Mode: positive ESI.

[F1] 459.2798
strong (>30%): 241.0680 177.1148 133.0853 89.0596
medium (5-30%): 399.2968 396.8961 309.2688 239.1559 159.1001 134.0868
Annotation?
Likely decaethylene glycol, OCCOCCOCCOCCOCCOCCOCCOCCOCCOCCO (C20H42O11, [M+H]+). Class: Organooxygen compounds. (p = 0.82). Retention time: 66 s.
Structure candidates for C20H42O11 [M+H]+, most likely first: decaethylene glycol, OCCOCCOCCOCCOCCOCCOCCOCCOCCOCCO 82%; none of these 18%

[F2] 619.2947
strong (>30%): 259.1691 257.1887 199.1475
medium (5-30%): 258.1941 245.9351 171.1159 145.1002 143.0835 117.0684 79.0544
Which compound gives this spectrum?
Low-mass fragments fit 79.0544 C6H7+. Retention time: 209 s.

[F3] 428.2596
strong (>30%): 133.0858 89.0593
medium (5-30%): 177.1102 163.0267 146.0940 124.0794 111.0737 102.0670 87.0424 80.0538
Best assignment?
Low-mass fragments fit 89.0593 C4H9O2+. Often a marker: 89.0593 (polyethylene glycol unit); isomers are possible. Retention time: 153 s.

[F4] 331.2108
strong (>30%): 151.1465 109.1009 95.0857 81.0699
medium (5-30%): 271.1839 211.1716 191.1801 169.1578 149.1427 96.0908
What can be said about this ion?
Fragment formulas: 109.1009 C8H13+, 95.0857 C7H11+. Best ion formula, uncertain: C17H31O6+. (p = 0.68). Retention time: 234 s.

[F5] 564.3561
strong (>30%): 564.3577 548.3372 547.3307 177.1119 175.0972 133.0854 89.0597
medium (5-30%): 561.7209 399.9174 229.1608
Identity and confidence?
Likely dodecaethylene glycol, OCCOCCOCCOCCOCCOCCOCCOCCOCCOCCOCCOCCO (C24H50O13, [M+NH4]+). (p = 0.81). Retention time: 130 s.
Structure candidates for C24H50O13 [M+NH4]+, most likely first: dodecaethylene glycol, OCCOCCOCCOCCOCCOCCOCCOCCOCCOCCOCCOCCO 81%; none of these 19%

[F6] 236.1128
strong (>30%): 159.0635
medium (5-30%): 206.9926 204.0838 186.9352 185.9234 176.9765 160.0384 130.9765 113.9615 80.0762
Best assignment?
Best ion formula, uncertain: C9H18NO6+. A better scan would help confirm this. Some main peaks are unassigned, so the spectrum may be mixed. Retention time: 58 s.

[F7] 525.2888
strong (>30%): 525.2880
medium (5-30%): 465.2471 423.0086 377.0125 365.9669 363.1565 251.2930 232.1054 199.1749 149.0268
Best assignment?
Composition C22H46NaO12+; not identified further. Another ion of the same compound would help confirm this. Retention time: 82 s.

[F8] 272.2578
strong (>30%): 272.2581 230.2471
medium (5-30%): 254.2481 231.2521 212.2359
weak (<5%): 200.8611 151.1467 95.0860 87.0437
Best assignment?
Main product ions: 254.2481 C16H32NO+, 230.2471 C14H32NO+. [M+H]+ of C16H33NO2; a weak lead is N-dodecyl-N-(2-hydroxyethyl)acetamide, CCCCCCCCCCCCN(CCO)C(C)=O or something close to it. Class: Carboxylic acids and derivatives. (p = 0.68). Retention time: 270 s.
Structure candidates for C16H33NO2 [M+H]+, most likely first: N-dodecyl-N-(2-hydroxyethyl)acetamide, CCCCCCCCCCCCN(CCO)C(C)=O 68%; none of these 32%

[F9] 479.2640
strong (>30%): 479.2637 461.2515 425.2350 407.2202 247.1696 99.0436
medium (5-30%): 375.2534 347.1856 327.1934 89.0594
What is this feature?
Fragments: 461.2515 C26H37O7+, 247.1696 C16H23O2+. C26H39O8+; most likely C26H38O8 as [M+H]+. No structure assigned. (p = 0.84). Retention time: 169 s.
Structure candidates for C26H38O8 [M+H]+, most likely first: C=C1CC2C(C)(CCC(=O)O)C(C(C)(C)O)CCC2(C)C2C(=O)OC(C)(C(=O)OC)C(=O)C12C 20%; none of these 80%

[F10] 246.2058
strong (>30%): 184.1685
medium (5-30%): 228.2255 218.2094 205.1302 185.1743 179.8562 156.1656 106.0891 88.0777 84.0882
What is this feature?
C13H28NO3+; most likely C13H27NO3 as [M+H]+. No structure assigned. A better scan would help confirm this. (p = 0.78). Retention time: 190 s.

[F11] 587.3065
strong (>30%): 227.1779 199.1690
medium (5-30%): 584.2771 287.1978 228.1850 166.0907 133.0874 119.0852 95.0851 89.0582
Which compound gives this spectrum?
Best ion formula, uncertain: C29H47O12+. A better scan would help confirm this. (p = 0.75). Retention time: 232 s.

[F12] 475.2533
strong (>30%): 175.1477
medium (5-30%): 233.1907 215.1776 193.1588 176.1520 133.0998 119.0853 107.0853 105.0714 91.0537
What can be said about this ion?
Best ion formula, uncertain: C23H39O10+. Another ion of the same compound would help confirm this. (p = 0.60). Retention time: 221 s.

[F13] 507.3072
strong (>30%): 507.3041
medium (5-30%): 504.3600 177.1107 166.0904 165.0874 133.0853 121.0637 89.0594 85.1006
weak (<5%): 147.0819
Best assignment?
Low-mass fragments fit 89.0594 C4H9O2+, 85.1006 C6H13+. Often a marker: 89.0594 (polyethylene glycol unit); isomers are possible. Retention time: 266 s.

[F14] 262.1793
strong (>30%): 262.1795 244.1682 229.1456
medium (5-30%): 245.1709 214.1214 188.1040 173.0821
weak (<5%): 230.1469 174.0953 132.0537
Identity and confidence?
Composition C16H24NO2+; not identified further. A better scan would help confirm this. (p = 0.94). Retention time: 248 s.

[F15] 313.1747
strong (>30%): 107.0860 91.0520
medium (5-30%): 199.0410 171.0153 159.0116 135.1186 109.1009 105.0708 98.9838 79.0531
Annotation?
Best ion formula, uncertain: C19H25N2S+. A better scan would help confirm this. Some main peaks are unassigned, so the spectrum may be mixed. Retention time: 212 s.

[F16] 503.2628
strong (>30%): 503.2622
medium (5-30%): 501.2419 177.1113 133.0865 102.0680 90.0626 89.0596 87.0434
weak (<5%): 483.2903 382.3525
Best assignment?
Best ion formula, uncertain: C26H40NaO8+. Another ion of the same compound would help confirm this. Retention time: 171 s.

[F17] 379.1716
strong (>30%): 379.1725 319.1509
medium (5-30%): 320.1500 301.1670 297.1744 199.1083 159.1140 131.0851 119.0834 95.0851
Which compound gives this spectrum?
Mass differences fit C2H4O2 to 319.1509, C6H12O6 to 199.1083. Low-mass fragments fit 131.0851 C10H11+, 95.0851 C7H11+. Retention time: 184 s.

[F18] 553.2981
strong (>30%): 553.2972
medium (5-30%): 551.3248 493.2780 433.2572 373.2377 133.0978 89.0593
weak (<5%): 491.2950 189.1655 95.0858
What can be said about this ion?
Mass differences fit C2H4O2 to 493.2780. Low-mass fragments fit 95.0858 C7H11+, 89.0593 C4H9O2+. Often a marker: 89.0593 (polyethylene glycol unit); isomers are possible. Retention time: 274 s.

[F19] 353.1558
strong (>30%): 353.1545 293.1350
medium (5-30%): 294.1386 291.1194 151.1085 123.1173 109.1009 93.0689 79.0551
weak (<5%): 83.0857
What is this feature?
Main product ions: 293.1350 C14H22NaO5+, 151.1085 C8H16NaO+, 109.1009 C8H13+, 79.0551 C6H7+. Best ion formula, uncertain: C16H26NaO7+. (p = 0.59). Retention time: 173 s.

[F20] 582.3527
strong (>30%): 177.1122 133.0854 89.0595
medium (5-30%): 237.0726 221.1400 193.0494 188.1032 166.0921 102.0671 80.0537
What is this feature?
Low-mass fragments fit 89.0595 C4H9O2+. Often a marker: 89.0595 (polyethylene glycol unit); isomers are possible. Retention time: 160 s.

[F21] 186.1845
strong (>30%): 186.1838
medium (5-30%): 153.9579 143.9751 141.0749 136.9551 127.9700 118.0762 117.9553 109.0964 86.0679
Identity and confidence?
Best ion formula, uncertain: C11H24NO+. A better scan would help confirm this. Retention time: 244 s.

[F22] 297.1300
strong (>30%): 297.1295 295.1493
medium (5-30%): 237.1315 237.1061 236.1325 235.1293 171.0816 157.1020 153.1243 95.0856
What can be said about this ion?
Composition C13H22NaO6+; not identified further. A better scan would help confirm this. Retention time: 178 s.

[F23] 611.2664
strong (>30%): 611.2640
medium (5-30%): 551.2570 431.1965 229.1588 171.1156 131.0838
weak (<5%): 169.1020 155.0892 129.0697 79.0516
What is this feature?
Best ion formula, uncertain: C28H44NaO13+. A better scan would help confirm this. (p = 0.78). Retention time: 199 s.

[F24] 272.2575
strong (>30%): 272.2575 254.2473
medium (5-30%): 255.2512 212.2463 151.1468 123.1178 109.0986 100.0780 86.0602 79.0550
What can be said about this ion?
Best ion formula, uncertain: C16H34NO2+. A better scan would help confirm this. (p = 0.82). Retention time: 240 s.

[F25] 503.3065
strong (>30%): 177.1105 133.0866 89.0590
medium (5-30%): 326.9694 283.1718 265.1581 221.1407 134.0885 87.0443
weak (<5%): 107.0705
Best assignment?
Likely undecaethylene glycol, OCCOCCOCCOCCOCCOCCOCCOCCOCCOCCOCCO (C22H46O12, [M+H]+). A better scan would help confirm this. (p = 0.78). Retention time: 122 s.
Structure candidates for C22H46O12 [M+H]+, most likely first: undecaethylene glycol, OCCOCCOCCOCCOCCOCCOCCOCCOCCOCCOCCO 78%; none of these 22%

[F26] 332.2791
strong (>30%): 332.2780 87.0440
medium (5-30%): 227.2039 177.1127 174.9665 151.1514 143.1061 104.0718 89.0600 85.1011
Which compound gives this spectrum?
Peaks explained: 87.0440 C4H7O2+, 85.1011 C6H13+. Best ion formula, uncertain: C18H38NO4+. (p = 0.59). Retention time: 254 s.

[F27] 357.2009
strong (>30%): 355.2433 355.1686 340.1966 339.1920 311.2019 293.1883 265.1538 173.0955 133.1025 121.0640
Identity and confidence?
Unassigned. Retention time: 180 s.

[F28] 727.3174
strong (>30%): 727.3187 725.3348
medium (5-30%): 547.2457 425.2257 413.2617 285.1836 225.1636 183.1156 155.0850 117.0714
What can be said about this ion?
Low-mass fragments fit 155.0850 C12H11+. Retention time: 216 s.

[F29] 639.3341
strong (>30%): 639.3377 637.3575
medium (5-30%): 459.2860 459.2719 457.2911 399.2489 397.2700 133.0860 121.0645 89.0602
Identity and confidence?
Mass differences fit C6H12O6 to 459.2719. Low-mass fragments fit 89.0602 C4H9O2+. Often a marker: 89.0602 (polyethylene glycol unit); isomers are possible. Retention time: 269 s.

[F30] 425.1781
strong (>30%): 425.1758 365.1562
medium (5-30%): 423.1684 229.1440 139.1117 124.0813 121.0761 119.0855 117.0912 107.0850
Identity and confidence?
Mass differences fit C2H4O2 to 365.1562. Low-mass fragments fit 121.0761 C7H9N2+, 119.0855 C9H11+, 107.0850 C8H11+. Retention time: 171 s.

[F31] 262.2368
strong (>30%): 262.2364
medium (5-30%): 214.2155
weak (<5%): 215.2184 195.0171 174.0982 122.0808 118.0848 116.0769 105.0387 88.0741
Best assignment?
Best ion formula, uncertain: C14H32NO3+. A better scan would help confirm this. (p = 0.83). Retention time: 198 s.

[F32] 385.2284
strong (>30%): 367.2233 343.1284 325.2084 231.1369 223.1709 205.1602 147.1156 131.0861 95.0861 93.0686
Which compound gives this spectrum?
Mass differences fit C2H4O2 to 325.2084. Low-mass fragments fit 131.0861 C10H11+, 95.0861 C7H11+. Retention time: 201 s.

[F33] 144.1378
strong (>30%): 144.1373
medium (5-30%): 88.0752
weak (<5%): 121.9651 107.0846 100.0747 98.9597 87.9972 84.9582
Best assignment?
Assigned ions: 100.0747 C5H10NO+, 88.0752 C4H10NO+. C8H18NO+; most likely C8H17NO as [M+H]+. No structure assigned. (p = 0.84). Retention time: 174 s.

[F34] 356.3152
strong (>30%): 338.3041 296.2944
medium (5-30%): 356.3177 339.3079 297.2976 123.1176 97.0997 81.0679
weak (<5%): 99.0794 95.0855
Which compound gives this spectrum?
Main product ions: 338.3041 C21H40NO2+, 296.2944 C19H38NO+. C21H42NO3+; most likely C21H41NO3 as [M+H]+. No structure assigned. (p = 0.80). Retention time: 273 s.

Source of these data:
Sample origin: Homo sapiens
MS platform: maXis
Extract: 90% ethanol
Material: feces (swab extract)
Method: RP C18 LC-MS/MS positive, maXis qTOF
Project: AMG 500 antibiotics 09222016
Keywords: Fecal, American Gut, antibiotic
